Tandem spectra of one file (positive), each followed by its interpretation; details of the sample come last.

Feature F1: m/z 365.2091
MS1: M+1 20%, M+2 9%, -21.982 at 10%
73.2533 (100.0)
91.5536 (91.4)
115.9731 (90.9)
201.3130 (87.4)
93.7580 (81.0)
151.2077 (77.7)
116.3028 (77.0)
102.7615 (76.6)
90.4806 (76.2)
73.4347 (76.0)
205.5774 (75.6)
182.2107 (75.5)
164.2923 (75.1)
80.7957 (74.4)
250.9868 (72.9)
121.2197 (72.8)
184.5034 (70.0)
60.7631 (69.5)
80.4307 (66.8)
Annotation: Best ion formula, uncertain: C19H34KO4+. This ion alone may not settle the call. Much of the strong signal is not assigned to this ion. RT = 61 s CE 30.

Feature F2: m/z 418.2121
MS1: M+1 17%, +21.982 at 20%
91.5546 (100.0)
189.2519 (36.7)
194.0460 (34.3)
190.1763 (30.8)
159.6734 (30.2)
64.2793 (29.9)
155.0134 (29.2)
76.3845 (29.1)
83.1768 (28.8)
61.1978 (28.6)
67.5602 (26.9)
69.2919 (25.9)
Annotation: The ion is C18H38KNO5P+. This ion alone may not settle the call. Much of the strong signal is not assigned to this ion. RT = 59 s CE 30.

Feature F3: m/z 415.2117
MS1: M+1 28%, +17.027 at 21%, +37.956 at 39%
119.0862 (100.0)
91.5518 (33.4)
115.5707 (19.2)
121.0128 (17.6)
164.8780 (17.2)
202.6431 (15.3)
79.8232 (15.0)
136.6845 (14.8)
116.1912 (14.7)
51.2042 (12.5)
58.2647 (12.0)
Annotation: Best ion formula, uncertain: C24H31O6+. A better scan would help confirm this. Much of the strong signal is not assigned to this ion. RT = 61 s CE 30.

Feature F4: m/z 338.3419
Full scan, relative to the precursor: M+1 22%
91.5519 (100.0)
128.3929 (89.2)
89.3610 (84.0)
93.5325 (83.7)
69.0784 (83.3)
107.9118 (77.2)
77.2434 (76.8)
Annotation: Best ion formula, uncertain: C22H44NO+. A better scan would help confirm this. Much of the strong signal is not assigned to this ion. RT = 55 s CE 30.

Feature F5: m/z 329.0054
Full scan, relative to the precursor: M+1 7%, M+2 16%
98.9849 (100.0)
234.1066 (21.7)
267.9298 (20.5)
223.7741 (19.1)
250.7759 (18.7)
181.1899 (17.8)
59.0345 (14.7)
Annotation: Likely inorganic or metal-containing ion. Confidence 0.65. RT = 58 s CE 30.

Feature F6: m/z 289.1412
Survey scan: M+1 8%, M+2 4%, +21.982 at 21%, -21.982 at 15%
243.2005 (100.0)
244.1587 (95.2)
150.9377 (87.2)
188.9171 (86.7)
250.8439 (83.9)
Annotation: Best ion formula, uncertain: C12H26KO5+. This ion alone may not settle the call. Much of the strong signal is not assigned to this ion. RT = 57 s CE 30.

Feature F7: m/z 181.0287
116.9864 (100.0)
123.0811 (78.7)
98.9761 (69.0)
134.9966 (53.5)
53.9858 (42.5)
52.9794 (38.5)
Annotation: Likely inorganic or metal-containing ion. Confidence 0.80. The spectrum may be mixed. RT = 55 s CE 30.

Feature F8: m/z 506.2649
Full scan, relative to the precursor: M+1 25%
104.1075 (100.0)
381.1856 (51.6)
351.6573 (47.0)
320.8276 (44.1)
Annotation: Best ion formula, uncertain: C22H46KNO7P+. This ion alone may not settle the call. Much of the strong signal is not assigned to this ion. RT = 59 s CE 30.

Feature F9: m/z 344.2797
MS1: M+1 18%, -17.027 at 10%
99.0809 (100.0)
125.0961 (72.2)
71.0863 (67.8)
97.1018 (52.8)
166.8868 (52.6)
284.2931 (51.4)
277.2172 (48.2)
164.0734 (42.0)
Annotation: Best ion formula, uncertain: C19H38NO4+. Confidence 0.83. RT = 60 s CE 30.
Assigned peaks: 71.0863 = C5H11+; 97.1018 = C7H13+; 99.0809 = C6H11O+; 125.0961 = C8H13O+; 277.2172 = C18H29O2+ loss of CH9NO2

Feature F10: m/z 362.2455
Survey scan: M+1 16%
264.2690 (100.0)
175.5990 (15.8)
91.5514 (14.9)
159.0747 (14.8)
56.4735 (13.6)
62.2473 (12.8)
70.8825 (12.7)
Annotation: The ion is C18H37NO4P+. RT = 58 s CE 30.

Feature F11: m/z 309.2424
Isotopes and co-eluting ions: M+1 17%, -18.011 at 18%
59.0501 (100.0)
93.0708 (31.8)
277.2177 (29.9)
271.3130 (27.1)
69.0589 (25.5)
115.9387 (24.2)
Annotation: Best ion formula, uncertain: C19H33O3+. A better scan would help confirm this. Confidence 0.83. RT = 60 s CE 30.
Assigned peaks: 59.0501 = C3H7O+; 93.0708 = C7H9+; 277.2177 = C18H29O2+ loss of CH4O

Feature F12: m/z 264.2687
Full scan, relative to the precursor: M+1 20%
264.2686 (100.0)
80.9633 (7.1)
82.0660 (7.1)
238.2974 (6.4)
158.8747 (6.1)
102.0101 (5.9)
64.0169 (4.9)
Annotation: The ion is C18H34N+. Possibly formed in the source. RT = 58 s CE 30.

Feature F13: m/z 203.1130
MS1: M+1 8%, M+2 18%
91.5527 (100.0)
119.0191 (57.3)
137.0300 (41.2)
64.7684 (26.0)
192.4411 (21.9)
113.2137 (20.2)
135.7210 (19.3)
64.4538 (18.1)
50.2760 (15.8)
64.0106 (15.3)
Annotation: Probably not a sample metabolite as such: magnesium adduct ion, MgC8H19O4+. A better scan would help confirm this. Confidence 0.78. RT = 56 s CE 30.

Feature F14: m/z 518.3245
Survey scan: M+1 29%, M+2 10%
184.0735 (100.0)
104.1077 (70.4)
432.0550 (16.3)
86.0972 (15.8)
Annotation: C26H49NO7P+; most likely C26H48NO7P as [M+H]+. No structure assigned. Confidence 0.89. RT = 59 s CE 30.
Assigned peaks: 86.0972 = C5H12N+; 104.1077 = C5H14NO+; 184.0735 = C5H15NO4P+

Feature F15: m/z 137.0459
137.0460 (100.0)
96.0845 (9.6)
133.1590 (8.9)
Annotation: Best ion formula, uncertain: C5H5N4O+. Possibly formed in the source. The spectrum may be mixed. RT = 57 s CE 30.

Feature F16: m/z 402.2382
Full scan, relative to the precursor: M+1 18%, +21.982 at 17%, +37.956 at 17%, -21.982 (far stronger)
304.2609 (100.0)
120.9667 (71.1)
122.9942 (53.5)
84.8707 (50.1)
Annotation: Best ion formula, uncertain: C18H38NNaO5P+. RT = 59 s CE 30.

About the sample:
Organism or sample type: Homo sapiens
Instrument: Thermo Q Exactive Orbitrap
Material: whole blood
Method: reversed-phase C18, positive mode
Clinical group: healthy control
Extract: methanol
Sample: sample source: Whole blood; disease state: Healthy control
Project: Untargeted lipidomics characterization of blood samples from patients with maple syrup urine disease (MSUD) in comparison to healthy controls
